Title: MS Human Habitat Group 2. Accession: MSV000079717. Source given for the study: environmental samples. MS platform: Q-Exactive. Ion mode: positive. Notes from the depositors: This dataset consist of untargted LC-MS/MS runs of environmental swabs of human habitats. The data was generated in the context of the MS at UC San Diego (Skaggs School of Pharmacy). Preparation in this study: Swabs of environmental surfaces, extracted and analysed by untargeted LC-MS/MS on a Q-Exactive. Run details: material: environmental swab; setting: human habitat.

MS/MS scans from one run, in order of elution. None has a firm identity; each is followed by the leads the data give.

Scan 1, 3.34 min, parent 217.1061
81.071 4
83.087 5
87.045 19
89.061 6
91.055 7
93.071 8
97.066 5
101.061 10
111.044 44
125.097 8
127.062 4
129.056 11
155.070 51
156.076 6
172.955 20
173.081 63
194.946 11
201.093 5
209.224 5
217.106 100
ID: Candidate ion formulas, none certain: C10H17O5+ (71% of fragment height). Low-mass fragments fit 91.055 C7H7+, 89.061 C4H9O2+, 87.045 C4H7O2+, 81.071 C6H9+.

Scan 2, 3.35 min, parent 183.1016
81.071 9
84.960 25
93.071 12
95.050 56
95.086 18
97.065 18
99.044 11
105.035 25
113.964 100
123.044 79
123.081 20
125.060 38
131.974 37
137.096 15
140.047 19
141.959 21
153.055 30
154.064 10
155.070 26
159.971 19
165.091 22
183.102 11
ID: Likely formula C10H14O3 ([M+H]+, ion C10H15O3+).
Assigned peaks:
- 183.102 = precursor
- 165.091 = C10H13O2+ (H2O lost)
- 155.070 = C8H11O3+ (C2H4 lost)
- 153.055 = C8H9O3+ (C2H6 lost)
- 140.047 = C7H8O3+•
- 137.096 = C9H13O+ (CH2O2 lost)
- 125.060 = C7H9O2+ (C3H6O lost)
- 123.081 = C8H11O+ (C2H4O2 lost)
- 123.044 = C7H7O2+ (C3H8O lost)
- 99.044 = C5H7O2+ (C5H8O lost)
- 97.065 = C6H9O+ (C4H6O2 lost)
- 95.086 = C7H11+ (C3H4O3 lost)
- 95.050 = C6H7O+ (C4H8O2 lost)

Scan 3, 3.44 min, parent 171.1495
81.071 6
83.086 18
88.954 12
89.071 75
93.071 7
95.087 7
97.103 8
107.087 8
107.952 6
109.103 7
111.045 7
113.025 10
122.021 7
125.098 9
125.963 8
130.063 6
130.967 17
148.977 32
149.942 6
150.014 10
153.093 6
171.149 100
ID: Best ion formula, uncertain: C9H19N2O+.

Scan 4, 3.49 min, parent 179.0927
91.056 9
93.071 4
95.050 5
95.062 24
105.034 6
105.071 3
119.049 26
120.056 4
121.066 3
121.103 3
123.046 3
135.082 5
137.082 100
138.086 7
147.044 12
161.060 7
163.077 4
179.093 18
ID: Best ion formula, uncertain: C8H11N4O+. The call may need more than this one scan.
Assigned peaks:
- 179.093 = precursor
- 147.044 = C7H5N3O+•
- 137.082 = C6H9N4+ (C2H2O lost)
- 120.056 = C6H6N3+ (C2H5NO lost)
- 95.050 = C6H7O+ (C2H4N4 lost)

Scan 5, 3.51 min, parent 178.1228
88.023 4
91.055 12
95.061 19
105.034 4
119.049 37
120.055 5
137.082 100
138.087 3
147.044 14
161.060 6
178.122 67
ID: Composition C11H16NO+; not identified further. A better scan would help confirm this.

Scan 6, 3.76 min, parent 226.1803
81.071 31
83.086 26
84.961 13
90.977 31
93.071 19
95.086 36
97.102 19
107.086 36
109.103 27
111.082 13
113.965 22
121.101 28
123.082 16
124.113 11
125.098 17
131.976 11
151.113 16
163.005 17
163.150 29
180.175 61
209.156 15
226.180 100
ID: Composition C13H24NO2+; not identified further.

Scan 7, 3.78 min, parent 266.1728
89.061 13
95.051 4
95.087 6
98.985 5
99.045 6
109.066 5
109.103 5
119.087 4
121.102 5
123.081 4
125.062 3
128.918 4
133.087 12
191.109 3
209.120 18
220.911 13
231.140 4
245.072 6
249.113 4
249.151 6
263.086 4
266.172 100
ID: Best ion formula, uncertain: C13H25NNaO3+. Another ion of the same compound would help confirm this.

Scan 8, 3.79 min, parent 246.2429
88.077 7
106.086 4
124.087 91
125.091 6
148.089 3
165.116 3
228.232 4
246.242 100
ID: Composition C14H32NO2+; not identified further.
